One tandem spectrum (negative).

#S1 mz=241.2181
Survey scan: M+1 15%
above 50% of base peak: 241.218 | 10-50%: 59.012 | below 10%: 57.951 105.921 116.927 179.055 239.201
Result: C15H29O2-; most likely C15H30O2 as [M-H]-. No structure assigned. It comes off at 3.9 min. Energy setting: 24.

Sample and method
Source: Homo sapiens
Instrument: Thermo Q Exactive Orbitrap
Study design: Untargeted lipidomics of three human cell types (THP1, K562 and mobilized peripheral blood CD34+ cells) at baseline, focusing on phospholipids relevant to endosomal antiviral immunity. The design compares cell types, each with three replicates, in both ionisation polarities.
Genotype: IFITM3 overexpression
Material: cultured cells
Strain: THP1
Sample: group: THP1 Oe-IFITM3; chromatography: Reversed phase; ACQUITY UPLC HSS T3 (150 x 2.1mm,1.8um)
Data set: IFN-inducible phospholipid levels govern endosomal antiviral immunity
